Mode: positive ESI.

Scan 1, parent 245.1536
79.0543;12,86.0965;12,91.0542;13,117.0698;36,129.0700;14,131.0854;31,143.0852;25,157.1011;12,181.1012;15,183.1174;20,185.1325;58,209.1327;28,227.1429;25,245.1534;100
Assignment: Mass differences fit H2O to 227.1429, 2 H2O to 209.1327, C2H4O2 to 185.1325. Low-mass fragments fit 157.1011 C12H13+, 143.0852 C11H11+, 131.0854 C10H11+, 129.0700 C10H9+, 117.0698 C9H9+, 91.0542 C7H7+, 86.0965 C5H12N+, 79.0543 C6H7+. It comes off at 324 s.

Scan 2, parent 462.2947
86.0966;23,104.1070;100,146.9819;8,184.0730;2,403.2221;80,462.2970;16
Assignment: Mass differences fit C3H9N to 403.2221. Probably LPC O-13:0, C21H46NO6P, as [M+Na]+. It comes off at 328 s.

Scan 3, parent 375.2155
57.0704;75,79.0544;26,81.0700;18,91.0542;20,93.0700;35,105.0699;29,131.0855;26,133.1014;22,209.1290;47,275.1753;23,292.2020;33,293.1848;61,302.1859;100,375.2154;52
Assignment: Tentative composition C20H32NaO5+. A better scan would help confirm this. It comes off at 319 s.
Structure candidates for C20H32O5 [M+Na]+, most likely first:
  0.18 Thromboxane A2, CCCCCC(O)C=CC1OC2CC(O2)C1CC=CCCCC(=O)O
  0.82 something else

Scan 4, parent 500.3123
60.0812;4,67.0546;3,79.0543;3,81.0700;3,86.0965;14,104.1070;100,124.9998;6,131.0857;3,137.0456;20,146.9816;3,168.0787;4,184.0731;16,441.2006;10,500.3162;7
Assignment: Peaks explained: 184.0731 C5H15NO4P+, 104.1070 C5H14NO+, 86.0965 C5H12N+. The ion is C26H47NO6P+. It comes off at 329 s.

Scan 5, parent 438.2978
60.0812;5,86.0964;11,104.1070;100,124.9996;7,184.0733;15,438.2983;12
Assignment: A weak lead: LPC O-13:1, C21H44NO6P, [M+H]+. It comes off at 316 s.

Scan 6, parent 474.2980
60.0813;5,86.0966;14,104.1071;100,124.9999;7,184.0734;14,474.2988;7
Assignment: Tentative composition C24H45NO6P+. Class: Glycerophospholipids. It comes off at 315 s.

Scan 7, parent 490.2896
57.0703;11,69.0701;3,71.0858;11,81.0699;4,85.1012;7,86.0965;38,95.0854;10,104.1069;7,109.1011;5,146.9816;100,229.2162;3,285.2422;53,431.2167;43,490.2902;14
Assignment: Mass differences fit C3H9N to 431.2167. Peaks explained: 431.2167 C19H37NaO7P+, 285.2422 C17H33O3+, 146.9816 C2H5NaO4P+, 86.0965 C5H12N+, 71.0858 C5H11+, 57.0703 C4H9+. A weak lead: LPC 14:0, C22H46NO7P, [M+Na]+. It comes off at 333 s.

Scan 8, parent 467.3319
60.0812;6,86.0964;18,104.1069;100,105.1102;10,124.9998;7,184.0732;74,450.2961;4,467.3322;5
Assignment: A weak lead: LPC O-15:1, C23H48NO6P, [M+H]+. The selected precursor is its M+1 isotope peak. It comes off at 343 s.

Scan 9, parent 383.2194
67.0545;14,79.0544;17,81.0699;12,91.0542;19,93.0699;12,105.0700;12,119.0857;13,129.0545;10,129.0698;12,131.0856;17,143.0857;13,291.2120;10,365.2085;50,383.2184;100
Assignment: Mass differences fit H2O to 365.2085. Likely formula C22H32O4 ([M+Na]+, ion C22H32NaO4+). It comes off at 317 s.
Structure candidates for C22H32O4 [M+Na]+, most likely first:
  0.35 Iloprost, CC#CCC(C)C(O)C=CC1C(O)CC2CC(=CCCCC(=O)O)CC21
  0.65 something else

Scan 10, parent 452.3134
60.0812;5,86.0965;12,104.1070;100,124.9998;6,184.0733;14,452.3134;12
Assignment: Fragments: 184.0733 C5H15NO4P+, 124.9998 C2H6O4P+, 104.1070 C5H14NO+, 86.0965 C5H12N+, 60.0812 C3H10N+. Likely formula C22H46NO6P ([M+H]+, ion C22H47NO6P+). It comes off at 326 s.

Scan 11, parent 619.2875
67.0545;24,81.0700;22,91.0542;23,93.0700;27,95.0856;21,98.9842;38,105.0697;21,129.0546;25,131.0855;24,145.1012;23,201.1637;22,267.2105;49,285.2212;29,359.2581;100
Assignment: Probably LPI 20:5, C29H47O12P, as [M+H]+. It comes off at 329 s.

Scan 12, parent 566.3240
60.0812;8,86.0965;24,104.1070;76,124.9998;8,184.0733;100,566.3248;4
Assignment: A weak lead: PC 22:5, C30H50NO8P, [M+H-H2O]+. It comes off at 323 s.

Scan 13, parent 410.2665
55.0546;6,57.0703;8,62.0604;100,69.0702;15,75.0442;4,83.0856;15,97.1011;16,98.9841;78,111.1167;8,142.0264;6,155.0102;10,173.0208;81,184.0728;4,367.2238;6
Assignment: A weak lead: LPE O-14:1, C19H40NO6P, [M+H]+. It comes off at 330 s.

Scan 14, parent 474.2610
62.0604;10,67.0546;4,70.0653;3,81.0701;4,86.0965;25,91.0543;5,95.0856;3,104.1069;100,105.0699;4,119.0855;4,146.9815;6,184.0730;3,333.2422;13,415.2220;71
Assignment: Mass differences fit C2H8NO4P to 333.2422. Low-mass fragments fit 104.1069 C5H14NO+, 91.0543 C7H7+, 86.0965 C5H12N+, 62.0604 C2H8NO+. It comes off at 330 s.

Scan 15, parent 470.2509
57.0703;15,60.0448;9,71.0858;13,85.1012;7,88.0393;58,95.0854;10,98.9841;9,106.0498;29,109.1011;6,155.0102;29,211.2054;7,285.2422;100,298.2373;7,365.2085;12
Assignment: A weak lead: LPS 14:0, C20H40NO9P, [M+H]+. It comes off at 331 s.

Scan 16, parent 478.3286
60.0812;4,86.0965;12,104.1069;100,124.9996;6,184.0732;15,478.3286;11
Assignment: Probably LPC O-16:2, C24H48NO6P, as [M+H]+. It comes off at 340 s.

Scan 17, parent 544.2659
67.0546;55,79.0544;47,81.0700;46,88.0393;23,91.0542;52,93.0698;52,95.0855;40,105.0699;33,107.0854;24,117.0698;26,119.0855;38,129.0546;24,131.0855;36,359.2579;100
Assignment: Probably LPS 20:5, C26H42NO9P, as [M+H]+. It comes off at 334 s.

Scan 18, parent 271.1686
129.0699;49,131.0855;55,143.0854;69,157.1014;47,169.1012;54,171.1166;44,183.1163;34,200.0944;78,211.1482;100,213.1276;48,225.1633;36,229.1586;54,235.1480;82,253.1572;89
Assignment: Mass differences fit H2O to 253.1572, 2 H2O to 235.1480, C2H2O to 229.1586, C2H4O2 to 211.1482. Low-mass fragments fit 171.1166 C13H15+, 169.1012 C13H13+, 157.1014 C12H13+, 143.0854 C11H11+, 131.0855 C10H11+, 129.0699 C10H9+. It comes off at 336 s.

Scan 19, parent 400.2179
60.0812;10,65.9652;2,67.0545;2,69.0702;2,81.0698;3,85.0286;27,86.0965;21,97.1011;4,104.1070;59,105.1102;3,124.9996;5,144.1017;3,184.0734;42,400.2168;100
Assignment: Low-mass fragments fit 144.1017 C7H14NO2+, 104.1070 C5H14NO+, 97.1011 C7H13+, 86.0965 C5H12N+, 85.0286 C4H5O2+, 60.0812 C3H10N+. It comes off at 318 s.

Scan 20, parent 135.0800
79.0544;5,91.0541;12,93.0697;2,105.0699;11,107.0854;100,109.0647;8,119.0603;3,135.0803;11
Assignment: Mass differences fit CO to 107.0854, CH2O to 105.0699. Main product ions: 107.0854 C8H11+, 105.0699 C8H9+, 91.0541 C7H7+. Likely formula C9H10O ([M+H]+, ion C9H11O+). Class: Benzene and substituted derivatives. It comes off at 334 s.
Structure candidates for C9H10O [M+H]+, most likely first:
  0.15 3,4-Dimethylbenzaldehyde, Cc1ccc(C=O)cc1C
  0.07 2,4-Dimethylbenzaldehyde, Cc1ccc(C=O)c(C)c1
  0.04 3,5-Dimethylbenzaldehyde, Cc1cc(C)cc(C=O)c1
  0.74 something else

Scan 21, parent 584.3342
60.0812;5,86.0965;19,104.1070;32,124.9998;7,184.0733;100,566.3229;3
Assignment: A weak lead: LPC 22:6;O, C30H50NO8P, [M+H]+. It comes off at 319 s.

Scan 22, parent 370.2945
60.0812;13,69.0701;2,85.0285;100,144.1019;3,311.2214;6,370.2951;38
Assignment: Fragment formulas: 311.2214 C18H31O4+, 85.0285 C4H5O2+, 60.0812 C3H10N+. Likely formula C21H40NO4 ([M]+, ion C21H40NO4+). It comes off at 339 s.

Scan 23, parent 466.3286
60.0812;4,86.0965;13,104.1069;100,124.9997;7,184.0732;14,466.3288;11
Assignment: Peaks explained: 184.0732 C5H15NO4P+, 104.1069 C5H14NO+. A weak lead: LPC O-15:1, C23H48NO6P, [M+H]+. It comes off at 342 s.

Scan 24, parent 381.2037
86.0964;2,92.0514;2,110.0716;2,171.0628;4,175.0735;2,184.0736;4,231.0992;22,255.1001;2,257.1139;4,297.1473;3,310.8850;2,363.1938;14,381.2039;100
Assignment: Mass differences fit H2O to 363.1938. Candidate ion formulas, none certain: C20H25N6O2+ (89% of fragment height). The first would be C20H24N6O2 as [M+H]+. Under C20H25N6O2+: fragment formulas: 363.1938 C20H23N6O+, 257.1139 C12H13N6O+, 231.0992 C10H11N6O+, 175.0735 C7H7N6+, 110.0716 C5H8N3+, 86.0964 C5H12N+. It comes off at 337 s.

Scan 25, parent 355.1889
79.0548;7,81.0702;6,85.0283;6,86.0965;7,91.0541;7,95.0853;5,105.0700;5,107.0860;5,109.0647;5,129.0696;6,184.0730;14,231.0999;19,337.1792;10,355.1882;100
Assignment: Mass differences fit H2O to 337.1792. Low-mass fragments fit 129.0696 C10H9+, 109.0647 C7H9O+, 105.0700 C8H9+, 91.0541 C7H7+, 86.0965 C5H12N+, 85.0283 C4H5O2+, 81.0702 C6H9+, 79.0548 C6H7+. It comes off at 330 s.

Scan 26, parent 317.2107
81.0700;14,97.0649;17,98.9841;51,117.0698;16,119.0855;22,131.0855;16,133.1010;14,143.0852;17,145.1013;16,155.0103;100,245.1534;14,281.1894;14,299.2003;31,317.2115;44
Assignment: Mass differences fit H2O to 299.2003, 2 H2O to 281.1894. The ion is C20H29O3+. It comes off at 332 s.

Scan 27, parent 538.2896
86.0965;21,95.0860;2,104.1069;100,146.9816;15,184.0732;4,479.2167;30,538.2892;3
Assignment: Mass differences fit C3H9N to 479.2167. A weak lead: LPC 18:4, C26H46NO7P, [M+Na]+. It comes off at 331 s.

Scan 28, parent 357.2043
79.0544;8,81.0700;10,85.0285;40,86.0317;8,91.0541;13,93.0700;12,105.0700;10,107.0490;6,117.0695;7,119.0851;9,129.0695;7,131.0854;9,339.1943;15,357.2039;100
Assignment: Mass differences fit H2O to 339.1943. Fragment formulas: 93.0700 C7H9+, 91.0541 C7H7+, 85.0285 C4H5O2+. Tentative composition C20H30NaO4+. It comes off at 326 s.

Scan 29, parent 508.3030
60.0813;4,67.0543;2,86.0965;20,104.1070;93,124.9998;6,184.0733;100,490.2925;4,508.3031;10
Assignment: Likely formula C24H46NO8P ([M+H]+, ion C24H47NO8P+). It comes off at 319 s.

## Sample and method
Source given for the study: environmental samples
Instrument: Q Exactive
Study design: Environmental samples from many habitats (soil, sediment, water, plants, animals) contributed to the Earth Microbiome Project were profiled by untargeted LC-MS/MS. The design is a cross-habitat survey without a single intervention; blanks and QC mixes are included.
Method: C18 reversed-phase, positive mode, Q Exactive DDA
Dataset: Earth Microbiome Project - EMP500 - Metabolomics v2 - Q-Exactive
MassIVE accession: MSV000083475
